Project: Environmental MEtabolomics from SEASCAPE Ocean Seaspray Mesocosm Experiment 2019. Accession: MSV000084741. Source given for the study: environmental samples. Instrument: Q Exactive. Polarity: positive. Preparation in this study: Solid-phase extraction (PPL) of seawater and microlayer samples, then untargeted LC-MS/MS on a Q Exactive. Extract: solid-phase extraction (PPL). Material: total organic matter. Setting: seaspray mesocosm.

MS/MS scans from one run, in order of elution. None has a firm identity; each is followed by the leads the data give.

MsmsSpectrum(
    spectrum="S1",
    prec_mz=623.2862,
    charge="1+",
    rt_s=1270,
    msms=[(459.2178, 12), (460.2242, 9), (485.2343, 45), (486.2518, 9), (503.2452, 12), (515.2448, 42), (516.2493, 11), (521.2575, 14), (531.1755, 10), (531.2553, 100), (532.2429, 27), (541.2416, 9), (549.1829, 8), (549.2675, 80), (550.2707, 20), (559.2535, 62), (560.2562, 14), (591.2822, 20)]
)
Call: Tentative composition C36H39N4O6+.

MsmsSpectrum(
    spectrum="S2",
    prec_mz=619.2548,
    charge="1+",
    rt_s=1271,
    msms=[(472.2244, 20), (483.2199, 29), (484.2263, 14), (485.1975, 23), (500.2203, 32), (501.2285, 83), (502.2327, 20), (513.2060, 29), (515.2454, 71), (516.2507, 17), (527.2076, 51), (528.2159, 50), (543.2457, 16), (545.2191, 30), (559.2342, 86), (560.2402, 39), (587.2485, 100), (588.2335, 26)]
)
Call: C36H35N4O6+; most likely C36H34N4O6 as [M+H]+. No structure assigned. A better scan would help confirm this.
Structure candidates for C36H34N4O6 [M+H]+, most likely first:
C=CC1=C(C)C2=NC1=CC1=NC(=CC3=NC4=C(C5=NC(=C2)C(C)=C5CCC(=O)OC)C(C(=O)OC)OC(=O)C4=C3C)C(CC)=C1C (in silico) (7%)
C=Cc1c(C)c2cc3nc(cc4[nH]c(cc5nc(cc1[nH]2)C(C)=C5CC)cc4C(=O)O)C1(C)C3=CC=C(C(=O)OC)C1C(=O)OC (in silico) (3%)
something else (90%)

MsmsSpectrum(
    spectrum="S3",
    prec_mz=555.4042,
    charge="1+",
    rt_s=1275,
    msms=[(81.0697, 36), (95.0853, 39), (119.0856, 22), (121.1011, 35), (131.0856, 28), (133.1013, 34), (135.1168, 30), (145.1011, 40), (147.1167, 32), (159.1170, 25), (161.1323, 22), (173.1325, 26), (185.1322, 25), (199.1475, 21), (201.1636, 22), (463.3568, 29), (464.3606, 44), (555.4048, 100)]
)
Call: Tentative composition C35H55O5+.

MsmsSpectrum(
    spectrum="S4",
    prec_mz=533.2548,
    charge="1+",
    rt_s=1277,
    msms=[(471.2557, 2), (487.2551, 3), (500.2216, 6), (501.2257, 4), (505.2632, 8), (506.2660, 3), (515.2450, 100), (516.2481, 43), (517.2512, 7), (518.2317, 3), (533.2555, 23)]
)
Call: Tentative composition C33H33N4O3+.

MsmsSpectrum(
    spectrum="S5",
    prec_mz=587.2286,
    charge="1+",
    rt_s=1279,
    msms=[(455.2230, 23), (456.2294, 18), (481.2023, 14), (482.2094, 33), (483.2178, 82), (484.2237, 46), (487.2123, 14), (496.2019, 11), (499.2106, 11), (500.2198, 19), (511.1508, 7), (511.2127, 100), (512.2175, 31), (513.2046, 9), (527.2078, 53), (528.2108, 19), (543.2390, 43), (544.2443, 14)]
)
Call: Tentative composition C35H31N4O5+. A better scan would help confirm this.
Structure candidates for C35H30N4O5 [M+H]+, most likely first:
C=CC1=C(C)c2cc3[nH]c(c(C=CC(=O)O)c3C)c3c4nc(cc5[nH]c(cc1n2)c(C)c5C=C)C(C)=C4C(=O)C3C(=O)OC (27%)
something else (73%)

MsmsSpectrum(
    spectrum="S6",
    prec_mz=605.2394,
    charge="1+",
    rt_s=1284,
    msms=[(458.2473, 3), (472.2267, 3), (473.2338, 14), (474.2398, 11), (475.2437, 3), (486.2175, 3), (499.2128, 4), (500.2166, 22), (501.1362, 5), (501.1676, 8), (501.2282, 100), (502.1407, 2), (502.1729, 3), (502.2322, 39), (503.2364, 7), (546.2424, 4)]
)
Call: Tentative composition C35H33N4O6+. Likely class: Tetrapyrroles and derivatives.
Structure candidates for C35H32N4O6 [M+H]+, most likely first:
C=Cc1c(C)c2cc3nc(c4c5[nH]c(cc6nc(cc1[nH]2)C(C)=C6CC)c(C)c5C(=O)C4(O)C(=O)OC)C(C=CC(=O)O)=C3C (42%)
something else (58%)

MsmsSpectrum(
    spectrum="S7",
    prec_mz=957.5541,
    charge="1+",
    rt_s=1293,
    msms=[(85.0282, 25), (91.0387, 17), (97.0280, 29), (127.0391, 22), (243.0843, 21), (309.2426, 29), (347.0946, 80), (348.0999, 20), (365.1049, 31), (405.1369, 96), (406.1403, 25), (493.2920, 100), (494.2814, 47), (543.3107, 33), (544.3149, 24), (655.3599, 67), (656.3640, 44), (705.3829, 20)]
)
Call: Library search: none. No confident formula. By mass alone: 127.0391 C6H7O3+, 97.0280 C5H5O2+, 91.0387 C3H7O3+, 85.0282 C4H5O2+.

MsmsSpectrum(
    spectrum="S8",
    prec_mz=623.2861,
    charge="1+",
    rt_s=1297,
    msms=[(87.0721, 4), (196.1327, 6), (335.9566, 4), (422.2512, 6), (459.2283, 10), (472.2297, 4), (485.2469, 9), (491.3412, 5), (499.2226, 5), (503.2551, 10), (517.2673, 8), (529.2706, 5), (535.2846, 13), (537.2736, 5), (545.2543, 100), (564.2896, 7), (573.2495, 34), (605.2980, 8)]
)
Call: Tentative composition C36H39N4O6+. Likely class: Tetrapyrroles and derivatives.
Structure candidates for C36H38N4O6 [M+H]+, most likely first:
C=Cc1c(C)c2cc3nc(cc4nc(cc5[nH]c(cc1[nH]2)c(C)c5C(C)OC(C)=O)C(C)=C4CCC(=O)O)C(CCC(=O)O)=C3C (5%)
C=Cc1c(C)c2cc3nc(cc4nc(cc5[nH]c(cc1[nH]2)c(C)c5CCC(=O)O)C(CCC(=O)O)=C4C)C(C)=C3C(C)OC(C)=O (5%)
something else (90%)

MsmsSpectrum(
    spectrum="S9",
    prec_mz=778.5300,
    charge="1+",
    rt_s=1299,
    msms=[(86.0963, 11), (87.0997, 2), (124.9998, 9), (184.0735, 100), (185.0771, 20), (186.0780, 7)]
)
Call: A weak lead: PC 36:7, C44H74NO8P, [M+H]+. The selected precursor is its M+2 isotope peak.

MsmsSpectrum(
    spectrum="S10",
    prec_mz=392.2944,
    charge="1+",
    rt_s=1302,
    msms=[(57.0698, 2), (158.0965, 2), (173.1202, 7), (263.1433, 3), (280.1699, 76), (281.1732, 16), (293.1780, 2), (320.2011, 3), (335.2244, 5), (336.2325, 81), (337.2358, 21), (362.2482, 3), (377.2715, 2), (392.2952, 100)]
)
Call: C27H38NO+; most likely C27H37NO as [M+H]+. No structure assigned.

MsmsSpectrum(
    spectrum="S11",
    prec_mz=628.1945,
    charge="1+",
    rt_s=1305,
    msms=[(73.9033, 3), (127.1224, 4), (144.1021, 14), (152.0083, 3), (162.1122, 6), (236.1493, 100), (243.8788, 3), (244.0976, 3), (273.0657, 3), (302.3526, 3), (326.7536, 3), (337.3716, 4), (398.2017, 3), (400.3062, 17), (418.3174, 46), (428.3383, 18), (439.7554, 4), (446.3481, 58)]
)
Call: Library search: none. No confident formula. By mass alone: 162.1122 C7H16NO3+, 144.1021 C7H14NO2+.

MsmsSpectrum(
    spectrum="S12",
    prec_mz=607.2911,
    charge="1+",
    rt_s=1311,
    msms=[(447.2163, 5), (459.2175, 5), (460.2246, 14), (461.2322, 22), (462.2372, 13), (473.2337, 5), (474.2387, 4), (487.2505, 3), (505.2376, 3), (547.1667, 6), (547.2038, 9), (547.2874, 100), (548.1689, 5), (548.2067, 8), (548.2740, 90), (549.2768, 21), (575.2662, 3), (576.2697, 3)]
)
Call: C36H39N4O5+; most likely C36H38N4O5 as [M+H]+. No structure assigned.

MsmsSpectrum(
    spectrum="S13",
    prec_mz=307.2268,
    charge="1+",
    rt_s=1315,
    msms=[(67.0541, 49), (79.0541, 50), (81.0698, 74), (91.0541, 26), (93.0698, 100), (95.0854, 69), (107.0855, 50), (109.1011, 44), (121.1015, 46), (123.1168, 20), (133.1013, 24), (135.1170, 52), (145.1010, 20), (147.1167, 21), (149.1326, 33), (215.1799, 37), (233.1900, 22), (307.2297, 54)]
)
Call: A weak lead: MG 16:3, C19H32O4, [M+H-H2O]+.

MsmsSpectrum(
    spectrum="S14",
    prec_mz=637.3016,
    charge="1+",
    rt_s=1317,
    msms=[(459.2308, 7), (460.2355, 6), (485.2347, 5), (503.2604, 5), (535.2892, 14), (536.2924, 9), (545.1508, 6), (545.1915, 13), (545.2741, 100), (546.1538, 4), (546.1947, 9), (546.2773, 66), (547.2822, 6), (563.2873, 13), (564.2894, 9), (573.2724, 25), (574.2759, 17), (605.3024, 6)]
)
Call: C37H41N4O6+; most likely C37H40N4O6 as [M+H]+. No structure assigned. Likely class: Tetrapyrroles and derivatives. A better scan would help confirm this.
Structure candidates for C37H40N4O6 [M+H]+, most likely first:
C=Cc1c(C)c2cc3[nH]c(cc4nc(c(CC(=O)OC)c5nc(cc1[nH]2)C(C)=C5C(=O)OC)C(CCC(=O)OC)C4C)c(C)c3C=C (30%)
C=Cc1cc2cc3[nH]c(cc4nc(cc5nc(cc1[nH]2)C(C)=C5CCC(=O)OC)C(CCC(=O)OC)=C4C)c(C)c3CCC(=O)OC (3%)
something else (67%)

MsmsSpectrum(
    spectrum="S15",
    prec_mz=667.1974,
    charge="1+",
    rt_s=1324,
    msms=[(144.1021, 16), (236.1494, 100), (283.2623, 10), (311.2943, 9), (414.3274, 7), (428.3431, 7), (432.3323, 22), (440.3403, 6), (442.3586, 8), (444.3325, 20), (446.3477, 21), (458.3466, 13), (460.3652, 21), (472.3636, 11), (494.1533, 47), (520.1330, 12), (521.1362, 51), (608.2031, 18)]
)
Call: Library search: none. No confident formula. By mass alone: 144.1021 C7H14NO2+.
